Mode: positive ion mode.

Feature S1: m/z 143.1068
peak(55.055, 58)[C4H7+ (C4H8O2 lost)]  peak(57.070, 14)[C4H9+ (C4H6O2 lost)]  peak(69.034, 13)[C4H5O+ (C4H10O lost)]  peak(71.049, 100)[C4H7O+ (C4H8O lost)]  peak(72.081, 19)  peak(73.065, 15)[C4H9O+ (C4H6O lost)]
peak(81.070, 14)[C6H9+ (C2H6O2 lost)]  peak(83.049, 19)[C5H7O+ (C3H8O lost)]  peak(83.086, 35)[C6H11+ (C2H4O2 lost)]  peak(84.960, 34)  peak(85.065, 55)[C5H9O+ (C3H6O lost)]  peak(97.101, 62)[C7H13+ (CH2O2 lost)]
peak(98.060, 16)  peak(99.044, 33)[C5H7O2+ (C3H8 lost)]  peak(100.112, 55)  peak(103.956, 19)  peak(107.086, 67)[C8H11+ (2 H2O lost)]  peak(114.115, 83)
peak(120.024, 28)  peak(121.966, 68)  peak(125.096, 52)[C8H13O+ (H2O lost)]  peak(143.107, 17)[C8H15O2+ precursor]
Tentative composition C8H15O2+. Confidence 0.59. Elutes at 3.3 min.

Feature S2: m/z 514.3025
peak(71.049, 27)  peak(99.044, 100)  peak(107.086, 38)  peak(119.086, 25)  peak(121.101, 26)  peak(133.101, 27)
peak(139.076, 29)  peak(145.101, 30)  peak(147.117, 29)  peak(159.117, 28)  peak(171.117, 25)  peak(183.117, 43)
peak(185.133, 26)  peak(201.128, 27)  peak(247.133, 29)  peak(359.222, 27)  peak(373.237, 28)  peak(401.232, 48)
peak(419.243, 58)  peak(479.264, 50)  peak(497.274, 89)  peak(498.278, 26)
Small ions: 171.117 C13H15+, 159.117 C12H15+, 147.117 C11H15+, 145.101 C11H13+, 139.076 C8H11O2+, 133.101 C10H13+, 119.086 C9H11+, 107.086 C8H11+, 99.044 C5H7O2+, 71.049 C4H7O+. Ranked ion formulas (unconfirmed): C26H44NO9+ 0.35. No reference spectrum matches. Elutes at 3.3 min.

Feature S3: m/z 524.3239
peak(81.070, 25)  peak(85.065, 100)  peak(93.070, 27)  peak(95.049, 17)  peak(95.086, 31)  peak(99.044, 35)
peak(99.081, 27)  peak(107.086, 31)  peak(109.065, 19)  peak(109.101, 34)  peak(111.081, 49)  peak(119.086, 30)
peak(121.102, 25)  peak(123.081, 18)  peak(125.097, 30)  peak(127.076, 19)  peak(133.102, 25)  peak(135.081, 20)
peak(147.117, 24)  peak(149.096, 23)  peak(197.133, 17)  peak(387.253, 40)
Small ions: 149.096 C10H13O+, 147.117 C11H15+, 135.081 C9H11O+, 133.102 C10H13+, 127.076 C7H11O2+, 125.097 C8H13O+, 123.081 C8H11O+, 119.086 C9H11+, 111.081 C7H11O+, 109.101 C8H13+, 109.065 C7H9O+, 107.086 C8H11+, 99.081 C6H11O+, 99.044 C5H7O2+, 95.086 C7H11+, 95.049 C6H7O+, 93.070 C7H9+, 85.065 C5H9O+, 81.070 C6H9+. Ranked ion formulas (unconfirmed): C25H50NO8S+ 0.11. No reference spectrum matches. Elutes at 3.6 min.

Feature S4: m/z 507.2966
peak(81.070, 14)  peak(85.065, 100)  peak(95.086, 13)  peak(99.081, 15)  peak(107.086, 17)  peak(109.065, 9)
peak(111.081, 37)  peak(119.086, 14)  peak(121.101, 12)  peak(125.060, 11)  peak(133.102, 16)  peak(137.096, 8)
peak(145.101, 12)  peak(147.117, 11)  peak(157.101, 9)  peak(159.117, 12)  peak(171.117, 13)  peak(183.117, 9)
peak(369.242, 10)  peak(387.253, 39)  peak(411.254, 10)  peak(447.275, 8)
Small ions: 171.117 C13H15+, 159.117 C12H15+, 157.101 C12H13+, 147.117 C11H15+, 145.101 C11H13+, 137.096 C9H13O+, 133.102 C10H13+, 125.060 C7H9O2+, 119.086 C9H11+, 111.081 C7H11O+, 109.065 C7H9O+, 107.086 C8H11+, 99.081 C6H11O+, 95.086 C7H11+, 85.065 C5H9O+, 81.070 C6H9+. Ranked ion formulas (unconfirmed): C28H43O8+ 0.31. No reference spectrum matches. Elutes at 3.6 min.

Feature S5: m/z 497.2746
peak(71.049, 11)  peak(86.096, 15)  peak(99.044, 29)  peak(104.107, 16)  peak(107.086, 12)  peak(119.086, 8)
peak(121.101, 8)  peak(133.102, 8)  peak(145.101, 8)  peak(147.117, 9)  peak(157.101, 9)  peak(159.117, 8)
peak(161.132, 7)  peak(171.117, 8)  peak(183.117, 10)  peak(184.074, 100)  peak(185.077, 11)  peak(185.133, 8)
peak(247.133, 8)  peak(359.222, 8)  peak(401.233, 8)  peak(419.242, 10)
Small ions: 171.117 C13H15+, 161.132 C12H17+, 159.117 C12H15+, 157.101 C12H13+, 147.117 C11H15+, 145.101 C11H13+, 133.102 C10H13+, 119.086 C9H11+, 107.086 C8H11+, 104.107 C5H14NO+, 99.044 C5H7O2+, 86.096 C5H12N+, 71.049 C4H7O+. Possible markers: 104.107 (choline). No confident formula. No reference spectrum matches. Elutes at 3.3 min.

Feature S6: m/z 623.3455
peak(148.076, 12)[C9H10NO+]  peak(164.071, 27)[C9H10NO2+]  peak(166.087, 35)[C9H12NO2+]  peak(167.086, 100)[C13H11+]  peak(180.102, 16)[C10H14NO2+]  peak(182.082, 17)[C9H12NO3+]
peak(184.097, 7)[C9H14NO3+]  peak(256.170, 9)[C17H22NO+]  peak(273.159, 11)[C16H21N2O2+]  peak(287.139, 8)[C16H19N2O3+]  peak(299.139, 19)[C17H19N2O3+]  peak(301.155, 38)[C17H21N2O3+]
peak(303.171, 7)[C17H23N2O3+]  peak(305.150, 8)[C16H21N2O4+]  peak(319.166, 11)[C17H23N2O4+]  peak(343.166, 19)[C19H23N2O4+]  peak(344.173, 34)[C19H24N2O4+•]  peak(373.175, 11)[C20H25N2O5+]
peak(466.234, 41)[C26H32N3O5+]  peak(467.239, 16)  peak(468.249, 25)[C26H34N3O5+]  peak(591.318, 8)[C33H43N4O6+ (CH4O lost)]
Tentative composition C34H47N4O7+. Confidence 0.63. Elutes at 3.4 min.

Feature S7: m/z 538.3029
peak(71.049, 36)[C4H7O+]  peak(99.044, 100)[C5H7O2+]  peak(107.086, 10)[C8H11+]  peak(109.065, 8)[C7H9O+]  peak(113.060, 8)[C6H9O2+]  peak(133.102, 9)[C10H13+]
peak(139.076, 10)[C8H11O2+]  peak(145.102, 9)[C11H13+]  peak(147.117, 10)[C11H15+]  peak(157.101, 10)[C12H13+]  peak(171.117, 12)[C13H15+]  peak(183.117, 10)[C14H15+]
peak(185.133, 10)[C14H17+]  peak(303.196, 17)[C19H27O3+]  peak(341.211, 9)[C22H29O3+]  peak(359.222, 11)[C22H31O4+]  peak(383.222, 13)  peak(401.233, 11)[C24H33O5+]
peak(425.232, 9)[C26H33O5+]  peak(503.264, 30)[C28H39O8+ (H2O + NH3 lost)]  peak(521.276, 32)[C28H41O9+ (NH3 lost)]  peak(522.279, 11)
Ion C28H44NO9+, likely [M+NH4]+ of C28H40O9; structure open. Confidence 0.77. Elutes at 3.6 min.

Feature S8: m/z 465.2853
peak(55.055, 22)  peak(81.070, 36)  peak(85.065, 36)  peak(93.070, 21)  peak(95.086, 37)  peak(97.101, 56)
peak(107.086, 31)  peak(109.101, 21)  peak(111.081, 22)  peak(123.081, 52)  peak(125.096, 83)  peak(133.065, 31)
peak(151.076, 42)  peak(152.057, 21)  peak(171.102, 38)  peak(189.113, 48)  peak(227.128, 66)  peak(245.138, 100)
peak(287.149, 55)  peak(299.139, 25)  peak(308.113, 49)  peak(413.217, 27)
Ranked ion formulas (unconfirmed): C26H41O7+ 0.75. Under C26H41O7+: assigned ions: 287.149 C14H23O6+, 245.138 C12H21O5+, 227.128 C12H19O4+, 189.113 C9H17O4+, 171.102 C9H15O3+, 151.076 C9H11O2+, 133.065 C9H9O+, 125.096 C8H13O+, 123.081 C8H11O+, 111.081 C7H11O+, 109.101 C8H13+, 107.086 C8H11+, 97.101 C7H13+, 95.086 C7H11+, 93.070 C7H9+, 85.065 C5H9O+, 81.070 C6H9+, 55.055 C4H7+. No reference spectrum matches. Elutes at 3.5 min.

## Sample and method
Organism or sample type: Homo sapiens
Mass spectrometer: Q Exactive
Study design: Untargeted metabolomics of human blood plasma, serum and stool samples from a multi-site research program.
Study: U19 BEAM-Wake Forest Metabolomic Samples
